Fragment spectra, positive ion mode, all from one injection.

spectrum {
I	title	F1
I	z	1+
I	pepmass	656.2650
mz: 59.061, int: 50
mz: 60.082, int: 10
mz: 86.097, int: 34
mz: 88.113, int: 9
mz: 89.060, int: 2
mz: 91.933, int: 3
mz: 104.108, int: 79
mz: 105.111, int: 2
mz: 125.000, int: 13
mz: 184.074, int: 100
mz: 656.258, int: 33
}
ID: Low-mass fragments fit 104.108 C5H14NO+, 88.113 C5H14N+, 86.097 C5H12N+, 60.082 C3H10N+, 59.061 C2H7N2+. Possible markers: 104.108 (choline). Retention time: 3.0 min.

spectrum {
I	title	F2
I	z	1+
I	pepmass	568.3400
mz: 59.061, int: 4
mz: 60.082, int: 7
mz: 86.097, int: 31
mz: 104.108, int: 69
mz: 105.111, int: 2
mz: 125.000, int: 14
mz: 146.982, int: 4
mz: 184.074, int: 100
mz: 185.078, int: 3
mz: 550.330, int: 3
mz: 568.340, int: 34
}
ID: A weak lead: LPC 22:6, C30H50NO7P, [M+H]+. Retention time: 3.0 min.
Fragment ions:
  m/z 60.082 C3H10N+
  m/z 86.097 C5H12N+
  m/z 104.108 C5H14NO+
  m/z 125.000 C2H6O4P+
  m/z 568.340 precursor

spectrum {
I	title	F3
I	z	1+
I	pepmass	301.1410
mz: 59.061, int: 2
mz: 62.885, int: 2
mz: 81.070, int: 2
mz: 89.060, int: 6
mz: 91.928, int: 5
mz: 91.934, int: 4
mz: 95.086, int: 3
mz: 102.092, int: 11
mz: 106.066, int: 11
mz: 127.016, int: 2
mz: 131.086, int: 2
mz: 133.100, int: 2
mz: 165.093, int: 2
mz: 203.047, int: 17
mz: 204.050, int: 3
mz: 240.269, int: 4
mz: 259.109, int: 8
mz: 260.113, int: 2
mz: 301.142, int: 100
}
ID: Best ion formula, uncertain: C13H21N2O6+. This spectrum alone may not be enough to confirm it. Retention time: 3.0 min.
Fragment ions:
  m/z 59.061 C2H7N2+
  m/z 81.070 C6H9+
  m/z 89.060 C4H9O2+
  m/z 95.086 C7H11+
  m/z 102.092 C5H12NO+
  m/z 106.066 C7H8N+
  m/z 131.086 C10H11+
  m/z 203.047 C10H7N2O3+
  m/z 301.142 precursor

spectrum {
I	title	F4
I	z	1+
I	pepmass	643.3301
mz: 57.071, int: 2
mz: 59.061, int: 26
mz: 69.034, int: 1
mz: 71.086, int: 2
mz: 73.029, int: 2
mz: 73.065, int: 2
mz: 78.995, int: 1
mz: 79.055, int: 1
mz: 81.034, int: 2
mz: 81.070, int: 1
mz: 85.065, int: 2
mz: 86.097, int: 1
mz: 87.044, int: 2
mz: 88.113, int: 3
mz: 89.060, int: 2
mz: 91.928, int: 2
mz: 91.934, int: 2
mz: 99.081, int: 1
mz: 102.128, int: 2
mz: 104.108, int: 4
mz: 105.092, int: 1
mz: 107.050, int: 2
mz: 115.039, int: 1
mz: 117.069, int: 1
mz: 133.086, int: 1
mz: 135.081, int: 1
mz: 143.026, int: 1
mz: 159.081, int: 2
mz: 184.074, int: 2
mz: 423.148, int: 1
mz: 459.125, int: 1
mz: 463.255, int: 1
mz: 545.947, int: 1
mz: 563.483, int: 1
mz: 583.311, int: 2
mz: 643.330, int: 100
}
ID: Composition C30H52NaO13+; not identified further. This ion alone may not settle the call. Retention time: 3.0 min.

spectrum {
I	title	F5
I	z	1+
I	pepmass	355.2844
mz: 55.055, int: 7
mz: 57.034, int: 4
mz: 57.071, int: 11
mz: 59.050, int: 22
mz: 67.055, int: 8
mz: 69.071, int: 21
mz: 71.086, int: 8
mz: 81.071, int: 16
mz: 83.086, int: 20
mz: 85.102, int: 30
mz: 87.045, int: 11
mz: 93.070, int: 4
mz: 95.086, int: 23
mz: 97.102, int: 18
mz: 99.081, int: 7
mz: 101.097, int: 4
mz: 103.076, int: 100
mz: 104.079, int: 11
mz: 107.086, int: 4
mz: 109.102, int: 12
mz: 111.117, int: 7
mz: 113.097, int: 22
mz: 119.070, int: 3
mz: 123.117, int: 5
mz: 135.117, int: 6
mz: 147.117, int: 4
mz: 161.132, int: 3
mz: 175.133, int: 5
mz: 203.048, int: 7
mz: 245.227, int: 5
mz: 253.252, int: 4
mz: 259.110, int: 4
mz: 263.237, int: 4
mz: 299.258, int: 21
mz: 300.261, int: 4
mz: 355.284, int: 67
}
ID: Ranked ion formulas (unconfirmed): C21H39O4+ (93% of fragment height). The first would be C21H38O4 as [M+H]+. If C21H39O4+: peaks explained: 299.258 C18H35O3+, 263.237 C18H31O+, 245.227 C18H29+, 175.133 C9H19O3+, 135.117 C10H15+, 123.117 C9H15+, 113.097 C7H13O+, 111.117 C8H15+, 109.102 C8H13+, 103.076 C5H11O2+, 101.097 C6H13O+, 99.081 C6H11O+, 97.102 C7H13+, 95.086 C7H11+, 93.070 C7H9+, 87.045 C4H7O2+, 85.102 C6H13+, 83.086 C6H11+, 81.071 C6H9+, 71.086 C5H11+, 69.071 C5H9+, 67.055 C5H7+, 59.050 C3H7O+, 57.071 C4H9+, 55.055 C4H7+. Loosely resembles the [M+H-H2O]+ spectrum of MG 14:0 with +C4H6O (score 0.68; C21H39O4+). Retention time: 3.0 min.

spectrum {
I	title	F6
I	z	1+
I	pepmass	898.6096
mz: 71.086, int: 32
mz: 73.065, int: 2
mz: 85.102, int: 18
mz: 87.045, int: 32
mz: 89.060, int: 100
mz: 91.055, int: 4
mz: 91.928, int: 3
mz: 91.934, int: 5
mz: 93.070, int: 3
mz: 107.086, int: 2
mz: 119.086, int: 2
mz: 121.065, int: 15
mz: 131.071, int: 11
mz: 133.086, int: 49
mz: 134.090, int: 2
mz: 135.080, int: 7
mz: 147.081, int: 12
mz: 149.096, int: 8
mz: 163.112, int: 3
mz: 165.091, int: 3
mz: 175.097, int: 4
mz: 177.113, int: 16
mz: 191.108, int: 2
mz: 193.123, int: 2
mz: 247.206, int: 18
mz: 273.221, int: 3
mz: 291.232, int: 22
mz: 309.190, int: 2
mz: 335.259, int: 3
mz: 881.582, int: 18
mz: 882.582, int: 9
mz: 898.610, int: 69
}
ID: Tentatively CCCCCCCCCc1ccc(OCCOCCOCCOCCOCCOCCOCCOCCOCCOCCOCCOCCOCCOCCOCCO)cc1 or a related isomer (C45H84O16, [M+NH4]+). Retention time: 3.0 min.
Fragment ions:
  m/z 71.086 C5H11+
  m/z 85.102 C6H13+
  m/z 87.045 C4H7O2+
  m/z 89.060 C4H9O2+
  m/z 121.065 C8H9O+
  m/z 131.071 C6H11O3+
  m/z 133.086 C6H13O3+
  m/z 135.080 C9H11O+
  m/z 147.081 C10H11O+
  m/z 149.096 C10H13O+
  m/z 177.113 C8H17O4+
  m/z 247.206 C17H27O+
  m/z 291.232 C19H31O2+
  m/z 881.582 C45H85O16+
  m/z 882.582 C44H84NO16+
  m/z 898.610 precursor
Candidates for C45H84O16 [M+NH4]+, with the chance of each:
  CCCCCCCCCc1ccc(OCCOCCOCCOCCOCCOCCOCCOCCOCCOCCOCCOCCOCCOCCOCCO)cc1 0.39
  CCC(C)CCC(CC)c1ccc(OCCOCCOCCOCCOCCOCCOCCOCCOCCOCCOCCOCCOCCOCCOCCO)cc1 0.04
  not listed 0.57

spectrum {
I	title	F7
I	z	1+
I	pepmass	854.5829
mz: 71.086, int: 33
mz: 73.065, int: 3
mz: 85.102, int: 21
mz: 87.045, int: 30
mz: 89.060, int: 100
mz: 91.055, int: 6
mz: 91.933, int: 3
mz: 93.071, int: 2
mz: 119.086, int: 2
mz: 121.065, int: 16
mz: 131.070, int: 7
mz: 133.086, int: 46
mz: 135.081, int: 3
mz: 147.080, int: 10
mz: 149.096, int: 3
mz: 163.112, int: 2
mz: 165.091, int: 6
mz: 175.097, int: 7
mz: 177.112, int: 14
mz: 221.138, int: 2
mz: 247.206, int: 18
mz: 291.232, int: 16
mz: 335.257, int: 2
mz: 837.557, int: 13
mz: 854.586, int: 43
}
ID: Tentatively CCCCCCCCCc1ccc(OCCOCCOCCOCCOCCOCCOCCOCCOCCOCCOCCOCCOCCOCCO)cc1 or a related isomer (C43H80O15, [M+NH4]+). Retention time: 3.0 min.
Fragment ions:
  m/z 71.086 C5H11+
  m/z 85.102 C6H13+
  m/z 87.045 C4H7O2+
  m/z 89.060 C4H9O2+
  m/z 91.055 C7H7+
  m/z 121.065 C8H9O+
  m/z 131.070 C6H11O3+
  m/z 133.086 C6H13O3+
  m/z 147.080 C10H11O+
  m/z 165.091 C10H13O2+
  m/z 175.097 C8H15O4+
  m/z 177.112 C8H17O4+
  m/z 247.206 C17H27O+
  m/z 291.232 C19H31O2+
  m/z 837.557 C43H81O15+
  m/z 854.586 precursor
Candidates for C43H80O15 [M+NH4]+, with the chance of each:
  CCCCCCCCCc1ccc(OCCOCCOCCOCCOCCOCCOCCOCCOCCOCCOCCOCCOCCOCCO)cc1 0.33
  CCC(C)CCC(CC)c1ccc(OCCOCCOCCOCCOCCOCCOCCOCCOCCOCCOCCOCCOCCOCCO)cc1 0.06
  CCCCCCC(C)(C)c1ccc(OCCOCCOCCOCCOCCOCCOCCOCCOCCOCCOCCOCCOCCOCCO)cc1 0.04
  not listed 0.57

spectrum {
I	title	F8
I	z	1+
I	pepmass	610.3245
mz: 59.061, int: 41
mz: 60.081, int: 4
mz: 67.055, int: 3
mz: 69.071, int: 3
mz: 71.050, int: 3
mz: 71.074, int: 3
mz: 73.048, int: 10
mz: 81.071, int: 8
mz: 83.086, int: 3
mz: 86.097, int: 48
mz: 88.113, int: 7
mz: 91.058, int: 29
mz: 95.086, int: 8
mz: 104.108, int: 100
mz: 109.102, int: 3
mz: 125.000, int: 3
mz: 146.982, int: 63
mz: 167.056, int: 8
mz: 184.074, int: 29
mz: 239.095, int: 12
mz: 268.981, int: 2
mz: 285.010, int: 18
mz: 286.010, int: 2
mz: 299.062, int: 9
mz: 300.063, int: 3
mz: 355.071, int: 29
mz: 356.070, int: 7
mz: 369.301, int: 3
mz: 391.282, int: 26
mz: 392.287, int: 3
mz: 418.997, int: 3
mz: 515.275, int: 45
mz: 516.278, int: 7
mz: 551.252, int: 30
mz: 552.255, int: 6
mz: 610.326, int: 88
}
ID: Losses from the precursor: C3H9N to 551.252. Low-mass fragments fit 104.108 C5H14NO+, 95.086 C7H11+, 88.113 C5H14N+, 86.097 C5H12N+, 81.071 C6H9+, 59.061 C2H7N2+. Possible markers: 104.108 (choline). Retention time: 3.0 min.

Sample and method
Organism: Homo sapiens
Instrument: Q-Exactive
Preparation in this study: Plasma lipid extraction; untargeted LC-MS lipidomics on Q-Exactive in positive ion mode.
Clinical group: early-stage lung cancer
Method: positive mode LC-MS, Q-Exactive
Material: plasma
Title: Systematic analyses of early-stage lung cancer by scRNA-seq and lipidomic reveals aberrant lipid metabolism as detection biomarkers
